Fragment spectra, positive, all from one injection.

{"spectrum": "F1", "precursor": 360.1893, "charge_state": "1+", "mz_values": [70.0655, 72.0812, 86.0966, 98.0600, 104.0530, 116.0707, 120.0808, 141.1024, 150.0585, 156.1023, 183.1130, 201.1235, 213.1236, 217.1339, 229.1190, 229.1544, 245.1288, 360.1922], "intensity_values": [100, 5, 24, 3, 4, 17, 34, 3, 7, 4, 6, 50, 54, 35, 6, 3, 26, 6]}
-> Small ions: 120.0808 C8H10N+, 116.0707 C5H10NO2+, 86.0966 C5H12N+, 72.0812 C4H10N+, 70.0655 C4H8N+. Often a marker: 120.0808 (phenylalanine immonium), 86.0966 (leucine or isoleucine immonium), 70.0655 (proline immonium); isomers are possible. Retention 299 s.

{"spectrum": "F2", "precursor": 277.1534, "charge_state": "1+", "mz_values": [70.0655, 72.0812, 86.0966, 107.0492, 114.0915, 136.0759, 143.1181, 171.1130, 204.1386, 232.1334, 249.1600, 277.1550], "intensity_values": [16, 5, 41, 24, 5, 100, 5, 16, 9, 8, 15, 36], "ion": ["C4H8N+", "C4H10N+", "C5H12N+ (loss of C10H9NO3)", "C7H7O+ (loss of C8H14N2O2)", "C6H12NO+ (loss of C9H9NO2)", "C8H10NO+ (loss of C7H11NO2)", "C7H15N2O+ (loss of C8H6O2)", "C8H15N2O2+ (loss of C7H6O)", "C13H18NO+ (loss of C2H3NO2)", "C14H18NO2+ (loss of CH3NO)", "C14H21N2O2+ (loss of CO)", "C15H21N2O3+ (precursor)"]}
-> Likely formula C15H20N2O3 ([M+H]+, ion C15H21N2O3+). Retention 299 s.

{"spectrum": "F3", "precursor": 553.3359, "charge_state": "1+", "mz_values": [70.0655, 72.0812, 86.0966, 87.0555, 127.0867, 143.1180, 155.0816, 167.0816, 183.1492, 184.1083, 195.0764, 211.1444, 212.1033, 229.1550, 244.1291, 267.1348, 286.1765, 309.1459, 325.1876, 383.2296], "intensity_values": [100, 6, 15, 11, 10, 4, 18, 5, 10, 4, 4, 7, 17, 86, 4, 3, 9, 4, 7, 32], "ion": ["C4H8N+", "C4H10N+", "C5H12N+", "C3H7N2O+", "C6H11N2O+", "", "C7H11N2O2+", "C8H11N2O2+", "C10H19N2O+", "", "C9H11N2O3+", "C11H19N2O2+", "C9H14N3O3+", "C11H21N2O3+", "", "", "C13H24N3O4+", "C15H21N2O5+", "C15H25N4O4+", "C18H31N4O5+ (loss of C8H14N2O2)"]}
-> Likely formula C26H44N6O7 ([M+H]+, ion C26H45N6O7+). Retention 301 s.

{"spectrum": "F4", "precursor": 344.2546, "charge_state": "1+", "mz_values": [70.0655, 72.0811, 86.0966, 132.1021, 185.1650, 199.1808, 213.1600, 227.1756, 231.1705], "intensity_values": [10, 38, 100, 7, 70, 8, 31, 3, 7], "ion": ["C4H8N+", "C4H10N+", "C5H12N+", "C6H14NO2+", "C10H21N2O+ (loss of C7H13NO3)", "C11H23N2O+ (loss of C6H11NO3)", "C11H21N2O2+ (loss of C6H13NO2)", "", "C11H23N2O3+ (loss of C6H11NO)"]}
-> Tentatively Val-Leu-Ile, CCC(C)C(NC(=O)C(CC(C)C)NC(=O)C(N)C(C)C)C(=O)O or a related isomer (C17H33N3O4, [M+H]+). Class: Polypeptides. Retention 302 s.
Structure candidates for C17H33N3O4 [M+H]+, most likely first: Val-Ile-Ile, CCC(C)C(NC(=O)C(NC(=O)C(N)C(C)C)C(C)CC)C(=O)O: 0.06; Val-Ile-Leu, CCC(C)C(NC(=O)C(N)C(C)C)C(=O)NC(CC(C)C)C(=O)O: 0.04; Val-Leu-Ile, CCC(C)C(NC(=O)C(CC(C)C)NC(=O)C(N)C(C)C)C(=O)O: 0.03; not listed: 0.87

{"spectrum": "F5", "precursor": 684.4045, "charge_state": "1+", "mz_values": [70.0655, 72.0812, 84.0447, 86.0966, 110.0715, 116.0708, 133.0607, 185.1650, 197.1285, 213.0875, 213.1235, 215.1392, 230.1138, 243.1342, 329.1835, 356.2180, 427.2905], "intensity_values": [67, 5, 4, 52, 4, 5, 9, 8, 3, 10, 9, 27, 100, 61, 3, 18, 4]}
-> Small ions: 86.0966 C5H12N+, 72.0812 C4H10N+, 70.0655 C4H8N+. Often a marker: 86.0966 (leucine or isoleucine immonium), 70.0655 (proline immonium); isomers are possible. Retention 303 s.

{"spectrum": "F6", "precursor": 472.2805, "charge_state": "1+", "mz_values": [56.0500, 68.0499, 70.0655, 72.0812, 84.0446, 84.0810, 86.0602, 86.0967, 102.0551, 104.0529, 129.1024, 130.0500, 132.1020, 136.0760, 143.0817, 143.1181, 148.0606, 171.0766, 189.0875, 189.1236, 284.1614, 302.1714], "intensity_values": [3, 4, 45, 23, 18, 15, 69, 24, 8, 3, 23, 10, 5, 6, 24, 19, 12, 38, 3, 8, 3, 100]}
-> Small ions: 171.0766 C7H11N2O3+, 148.0606 C5H10NO4+, 143.1181 C7H15N2O+, 143.0817 C6H11N2O2+, 136.0760 C8H10NO+, 130.0500 C5H8NO3+, 129.1024 C6H13N2O+, 102.0551 C4H8NO2+, 86.0967 C5H12N+, 86.0602 C4H8NO+, 84.0810 C5H10N+, 84.0446 C4H6NO+, 72.0812 C4H10N+, 70.0655 C4H8N+. Often a marker: 86.0967 (leucine or isoleucine immonium), 84.0446 (glutamate or glutamine fragment), 70.0655 (proline immonium); isomers are possible. Formula candidates: C26H38N3O5+ 0.12. Retention 306 s.

{"spectrum": "F7", "precursor": 527.3220, "charge_state": "1+", "mz_values": [70.0656, 72.0812, 84.0446, 84.0810, 86.0966, 127.0868, 129.1020, 143.1182, 155.0818, 157.1334, 171.1131, 189.1234, 240.1711, 246.1459, 268.1662, 343.1983], "intensity_values": [100, 6, 3, 4, 59, 15, 3, 13, 87, 12, 10, 16, 7, 6, 23, 86], "ion": ["C4H8N+", "C4H10N+", "", "C5H10N+", "C5H12N+", "C6H11N2O+", "", "C7H15N2O+", "C7H11N2O2+", "C8H17N2O+", "C8H15N2O2+", "C8H17N2O3+", "C12H22N3O2+", "C10H20N3O4+", "C13H22N3O3+", "C15H27N4O5+ (loss of C9H16N2O2)"]}
-> Likely formula C24H42N6O7 ([M+H]+, ion C24H43N6O7+). Class: Polypeptides. Retention 306 s.

{"spectrum": "F8", "precursor": 727.3997, "charge_state": "1+", "mz_values": [70.0655, 72.0812, 84.0446, 86.0966, 102.0550, 118.0864, 127.0868, 141.1023, 155.0816, 169.0975, 186.1239, 187.0713, 197.1288, 214.1191, 215.1398, 231.1700, 243.1349, 256.1298, 284.1245, 300.1568, 369.2140, 397.2086, 514.2868], "intensity_values": [72, 18, 3, 26, 7, 6, 16, 6, 71, 7, 32, 6, 9, 7, 8, 6, 4, 15, 100, 6, 14, 18, 24], "ion": ["C4H8N+", "C4H10N+", "", "C5H12N+", "C4H8NO2+", "C5H12NO2+", "C6H11N2O+", "C7H13N2O+", "C7H11N2O2+", "C8H13N2O2+", "C8H16N3O2+", "C7H11N2O4+", "C10H17N2O2+", "C9H16N3O3+", "C10H19N2O3+", "C11H23N2O3+", "", "C11H18N3O4+", "C12H18N3O5+", "", "", "", "C23H40N5O8+"]}
-> Ion formula probably C32H55N8O11+. Retention 308 s.

{"spectrum": "F9", "precursor": 433.2668, "charge_state": "1+", "mz_values": [56.0500, 60.0449, 70.0655, 72.0812, 74.0604, 84.0811, 86.0966, 87.0555, 102.0546, 110.0714, 116.0707, 120.0658, 120.0808, 129.1023, 132.1021, 169.1339, 173.1287, 183.1498, 187.1443, 197.1288, 201.1235, 213.1234, 215.1394, 233.1498, 243.1333, 263.1396, 302.1717, 415.2552], "intensity_values": [7, 8, 78, 11, 59, 9, 82, 11, 7, 5, 18, 18, 13, 25, 17, 5, 100, 7, 13, 6, 31, 17, 30, 76, 7, 8, 14, 9], "ion": ["C3H6N+", "C2H6NO+", "C4H8N+", "C4H10N+", "C3H8NO+", "C5H10N+", "C5H12N+", "C3H7N2O+", "C4H8NO2+", "C5H8N3+", "C5H10NO2+", "C4H10NO3+", "C8H10N+", "C6H13N2O+", "C6H14NO2+", "C9H17N2O+", "C8H17N2O2+", "C10H19N2O+", "C9H19N2O2+", "C10H17N2O2+", "C9H17N2O3+", "C10H17N2O3+", "C10H19N2O3+", "C10H21N2O4+", "C11H19N2O4+ (loss of C8H18N2O3)", "", "C13H24N3O5+ (loss of C6H13NO2)", "C19H35N4O6+ (loss of H2O)"]}
-> Likely formula C19H36N4O7 ([M+H]+, ion C19H37N4O7+). Retention 310 s.

{"spectrum": "F10", "precursor": 340.1872, "charge_state": "1+", "mz_values": [70.0655, 84.0446, 86.0966, 116.0708, 132.1021, 181.0973, 209.0924, 229.1550], "intensity_values": [100, 17, 94, 4, 69, 74, 51, 7], "ion": ["C4H8N+", "C4H6NO+", "C5H12N+", "", "C6H14NO2+", "C9H13N2O2+ (loss of C7H13NO3)", "C10H13N2O3+ (loss of C6H13NO2)", "C11H21N2O3+ (loss of C5H5NO2)"]}
-> Tentatively CCC(C)C(NC(=O)C1CCC(=O)N1)C(=O)N1CCCC1C(=O)O or a related isomer (C16H25N3O5, [M+H]+). Retention 310 s.
Structure candidates for C16H25N3O5 [M+H]+, most likely first: CCC(C)C(NC(=O)C1CCC(=O)N1)C(=O)N1CCCC1C(=O)O: 0.06; CC(C)CC(NC(=O)C1CCCN1C(=O)C1CCC(=O)N1)C(=O)O (in silico): 0.03; CCC(C)C(NC(=O)C1CCCN1C(=O)C1CCC(=O)N1)C(=O)O (in silico): 0.03; not listed: 0.88

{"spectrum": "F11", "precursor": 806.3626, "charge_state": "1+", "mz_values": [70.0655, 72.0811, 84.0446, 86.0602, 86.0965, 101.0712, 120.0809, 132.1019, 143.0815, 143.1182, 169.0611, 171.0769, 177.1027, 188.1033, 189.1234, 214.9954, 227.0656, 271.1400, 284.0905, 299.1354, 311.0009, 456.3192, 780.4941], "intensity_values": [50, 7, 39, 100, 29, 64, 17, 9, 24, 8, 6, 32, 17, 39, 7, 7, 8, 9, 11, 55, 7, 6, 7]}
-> Small ions: 171.0769 C7H11N2O3+, 169.0611 C7H9N2O3+, 143.1182 C7H15N2O+, 143.0815 C6H11N2O2+, 132.1019 C6H14NO2+, 120.0809 C8H10N+, 101.0712 C4H9N2O+, 86.0965 C5H12N+, 86.0602 C4H8NO+, 84.0446 C4H6NO+, 72.0811 C4H10N+, 70.0655 C4H8N+. Often a marker: 120.0809 (phenylalanine immonium), 86.0965 (leucine or isoleucine immonium), 84.0446 (glutamate or glutamine fragment); isomers are possible. Retention 312 s.

{"spectrum": "F12", "precursor": 350.2066, "charge_state": "1+", "mz_values": [70.0656, 72.0812, 86.0966, 120.0809, 132.1021, 143.1180, 157.1338, 191.1181, 217.1340, 219.1131, 245.1110, 279.1711], "intensity_values": [35, 11, 14, 100, 5, 4, 7, 66, 4, 15, 5, 5], "ion": ["C4H8N+", "C4H10N+", "C5H12N+", "C8H10N+", "C6H14NO2+", "C7H15N2O+", "C8H17N2O+ (loss of C10H11NO3)", "C11H15N2O+ (loss of C7H13NO3)", "C13H17N2O+ (loss of C5H11NO3)", "C12H15N2O2+ (loss of C6H13NO2)", "", "C15H23N2O3+ (loss of C3H5NO)"]}
-> Tentatively Ala-Phe-Ile, CCC(C)C(NC(=O)C(Cc1ccccc1)NC(=O)C(C)N)C(=O)O or a related isomer (C18H27N3O4, [M+H]+). Retention 312 s.
Structure candidates for C18H27N3O4 [M+H]+, most likely first: Ala-Phe-Leu, CC(C)CC(NC(=O)C(Cc1ccccc1)NC(=O)C(C)N)C(=O)O: 0.16; Ala-Phe-Ile, CCC(C)C(NC(=O)C(Cc1ccccc1)NC(=O)C(C)N)C(=O)O: 0.12; not listed: 0.72

{"spectrum": "F13", "precursor": 659.3406, "charge_state": "1+", "mz_values": [70.0655, 72.0811, 120.0809, 143.1180, 171.1129, 217.1339, 245.1128, 268.1659], "intensity_values": [100, 5, 5, 4, 5, 30, 98, 5], "ion": ["C4H8N+", "C4H10N+", "C8H10N+", "", "C8H15N2O2+", "C13H17N2O+", "C10H17N2O5+", "C13H22N3O3+"]}
-> Likely CC(NC(=O)C(N)C(C)C)C(=O)N1CCCC1C(=O)NC(Cc1ccccc1)C(=O)N1CCCC1C(=O)NC(CCC(=O)O)C(=O)O or a close isomer (C32H46N6O9, [M+H]+). Class: Carboxylic acids and derivatives. Retention 313 s.
Structure candidates for C32H46N6O9 [M+H]+, most likely first: CC(NC(=O)C(N)C(C)C)C(=O)N1CCCC1C(=O)NC(Cc1ccccc1)C(=O)N1CCCC1C(=O)NC(CCC(=O)O)C(=O)O: 0.74; not listed: 0.26

{"spectrum": "F14", "precursor": 458.2512, "charge_state": "1+", "mz_values": [60.0561, 70.0655, 72.0811, 84.0808, 86.0967, 112.0870, 115.0867, 120.0810, 127.0867, 129.1025, 132.0808, 136.0758, 140.0819, 152.0818, 154.0977, 155.0816, 157.1087, 159.0920, 169.1086, 170.0603, 197.1035, 214.1323, 217.1339, 310.1988, 311.1824, 413.2305, 430.2566, 458.2515], "intensity_values": [9, 100, 12, 4, 23, 36, 7, 5, 12, 5, 5, 5, 10, 4, 8, 18, 21, 4, 49, 8, 32, 5, 10, 4, 8, 10, 85, 61], "ion": ["", "C4H8N+", "C4H10N+", "", "C5H12N+", "C5H10N3+", "C5H11N2O+", "C8H10N+", "C6H11N2O+", "C6H13N2O+", "C9H10N+", "C8H10NO+", "C6H10N3O+", "C7H10N3O+", "C7H12N3O+", "C7H11N2O2+", "C6H13N4O+", "", "C7H13N4O+", "C11H8NO+", "C8H13N4O2+", "", "C13H17N2O+", "", "C13H23N6O3+ (loss of C9H9NO)", "C21H29N6O3+ (loss of CH3NO)", "C21H32N7O3+ (loss of CO)", "C22H32N7O4+ (precursor)"]}
-> Ion formula probably C22H32N7O4+. Class: Carboxylic acids and derivatives. Retention 314 s.
Structure candidates for C22H31N7O4 [M+H]+, most likely first: N=C(N)NCCCC1NC(=O)CNC(=O)C2CCCN2C(=O)C(Cc2ccccc2)NC1=O (in silico): 0.08; N=C(N)NCCCC1NC(=O)C(Cc2ccccc2)NC(=O)C2CCCN2C(=O)CNC1=O (in silico): 0.04; not listed: 0.88

{"spectrum": "F15", "precursor": 336.1920, "charge_state": "1+", "mz_values": [70.0655, 86.0966, 120.0809, 132.1021, 143.1181, 166.0865, 177.1025, 205.0974], "intensity_values": [3, 24, 98, 12, 18, 4, 100, 15], "ion": ["", "C5H12N+", "C8H10N+", "C6H14NO2+", "C7H15N2O+ (loss of C10H11NO3)", "C9H12NO2+ (loss of C8H14N2O2)", "C10H13N2O+ (loss of C7H13NO3)", "C11H13N2O2+ (loss of C6H13NO2)"]}
-> Tentatively Gly-Leu-Phe, CC(C)CC(NC(=O)CN)C(=O)NC(Cc1ccccc1)C(=O)O or a related isomer (C17H25N3O4, [M+H]+). Retention 317 s.
Structure candidates for C17H25N3O4 [M+H]+, most likely first: Gly-Leu-Phe, CC(C)CC(NC(=O)CN)C(=O)NC(Cc1ccccc1)C(=O)O: 0.29; Gly-Phe-Leu, CC(C)CC(NC(=O)C(Cc1ccccc1)NC(=O)CN)C(=O)O: 0.05; Gly-Phe-Ile, CCC(C)C(NC(=O)C(Cc1ccccc1)NC(=O)CN)C(=O)O: 0.05; Gly-Ile-Phe, CCC(C)C(NC(=O)CN)C(=O)NC(Cc1ccccc1)C(=O)O: 0.05; not listed: 0.56

{"spectrum": "F16", "precursor": 868.4022, "charge_state": "1+", "mz_values": [70.0655, 72.0814, 84.0447, 86.0967, 87.0553, 98.0602, 102.0551, 126.0551, 130.0504, 195.1127, 197.1287, 199.1087, 216.0986, 217.0828, 227.1033, 250.1197, 278.1142, 296.1252, 296.1620, 324.1559, 329.1822, 347.1936, 365.1841, 437.2412, 712.3186], "intensity_values": [100, 4, 4, 14, 4, 6, 9, 6, 3, 26, 4, 5, 9, 7, 24, 4, 11, 21, 13, 31, 3, 4, 3, 4, 3], "ion": ["C4H8N+", "", "", "C5H12N+", "", "C5H8NO+", "C4H8NO2+", "C6H8NO2+", "", "C10H15N2O2+", "C10H17N2O2+", "C9H15N2O3+", "", "", "", "", "", "", "", "C15H22N3O5+", "", "", "", "", ""]}
-> Likely formula C37H57N9O15 ([M+H]+, ion C37H58N9O15+). Retention 320 s.

{"spectrum": "F17", "precursor": 524.3445, "charge_state": "1+", "mz_values": [70.0655, 72.0811, 84.0446, 84.0809, 86.0966, 116.0707, 120.0809, 129.1024, 169.1337, 185.1650, 197.1286, 213.1600, 310.2130, 312.1921, 409.2816], "intensity_values": [93, 20, 3, 5, 14, 31, 4, 8, 100, 20, 79, 18, 11, 22, 4], "ion": ["C4H8N+", "C4H10N+", "", "C5H10N+", "C5H12N+", "C5H10NO2+", "", "C6H13N2O+", "C9H17N2O+", "C10H21N2O+", "C10H17N2O2+", "C11H21N2O2+", "C16H28N3O3+", "C15H26N3O4+", ""]}
-> Tentatively CC(C)CC(NC(=O)C(N)C(C)C)C(=O)N1CCCC1C(=O)NC(C(=O)N1CCCC1C(=O)O)C(C)C or a related isomer (C26H45N5O6, [M+H]+). Retention 321 s.
Structure candidates for C26H45N5O6 [M+H]+, most likely first: CC(C)CC(NC(=O)C(N)C(C)C)C(=O)N1CCCC1C(=O)NC(C(=O)N1CCCC1C(=O)O)C(C)C: 0.61; CCC(C)C(NC(=O)C(N)C(C)C)C(=O)N1CCCC1C(=O)NC(C(=O)N1CCCC1C(=O)O)C(C)C (in silico): 0.03; not listed: 0.36

{"spectrum": "F18", "precursor": 748.3878, "charge_state": "1+", "mz_values": [70.0655, 72.0812, 84.0446, 86.0967, 101.0711, 110.0717, 119.0492, 129.1025, 132.1019, 136.0759, 147.0443, 169.1337, 181.0623, 181.0973, 187.1078, 197.1286, 209.0928, 231.1705, 241.0826, 258.0778, 275.1029, 292.1294, 328.2236, 421.1731], "intensity_values": [74, 50, 9, 15, 4, 4, 3, 4, 5, 100, 4, 79, 3, 33, 4, 45, 7, 14, 3, 4, 10, 21, 38, 5], "ion": ["C4H8N+", "C4H10N+", "C4H6NO+", "C5H12N+", "", "", "", "", "C6H14NO2+", "C8H10NO+", "C9H7O2+", "C9H17N2O+", "", "C9H13N2O2+", "", "C10H17N2O2+", "C10H13N2O3+", "C11H23N2O3+", "", "", "C14H15N2O4+", "C14H18N3O4+", "", "C19H25N4O7+"]}
-> Tentatively CC(C)CC(NC(=O)C(NC(=O)C1CCCN1C(=O)C(CCC(=O)O)NC(=O)C(CCC(N)=O)NC(=O)C(N)Cc1ccc(O)cc1)C(C)C)C(=O)O or a related isomer (C35H53N7O11, [M+H]+). Class: Carboxylic acids and derivatives. Retention 323 s.
Structure candidates for C35H53N7O11 [M+H]+, most likely first: CC(C)CC(NC(=O)C(NC(=O)C1CCCN1C(=O)C(CCC(=O)O)NC(=O)C(CCC(N)=O)NC(=O)C(N)Cc1ccc(O)cc1)C(C)C)C(=O)O: 0.54; not listed: 0.46

{"spectrum": "F19", "precursor": 553.3352, "charge_state": "1+", "mz_values": [70.0655, 72.0812, 86.0966, 98.0601, 126.0551, 155.1180, 183.1130, 195.1129, 200.1395, 228.1345, 229.1550, 230.1140, 325.1871, 326.2079], "intensity_values": [59, 4, 15, 5, 6, 5, 4, 4, 25, 5, 69, 3, 4, 100], "ion": ["C4H8N+", "", "C5H12N+", "C5H8NO+", "C6H8NO2+", "C8H15N2O+", "C9H15N2O2+", "", "C9H18N3O2+", "C10H18N3O3+", "C11H21N2O3+", "", "", "C16H28N3O4+"]}
-> Tentatively CCC(C)C(NC(=O)C(N)CC(N)=O)C(=O)N1CCCC1C(=O)N1CCCC1C(=O)NC(CC(C)C)C(=O)O or a related isomer (C26H44N6O7, [M+H]+). Class: Polypeptides. Retention 324 s.
Structure candidates for C26H44N6O7 [M+H]+, most likely first: CCC(C)C(NC(=O)C(N)CC(N)=O)C(=O)N1CCCC1C(=O)N1CCCC1C(=O)NC(CC(C)C)C(=O)O: 0.30; CCC(C)C(NC(=O)C1CCCN1C(=O)C1CCCN1C(=O)C(NC(=O)C(N)CC(N)=O)C(C)CC)C(=O)O (in silico): 0.10; not listed: 0.60

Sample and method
Source given for the study: 818|Bacteroides thetaiotaomicron
Instrument: Q Exactive
Extract: C18 SPE, methanol-water (1:1)
Method: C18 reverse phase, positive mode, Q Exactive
Time: 72 h
Medium: PSB
Treatment: Burger extract
Project: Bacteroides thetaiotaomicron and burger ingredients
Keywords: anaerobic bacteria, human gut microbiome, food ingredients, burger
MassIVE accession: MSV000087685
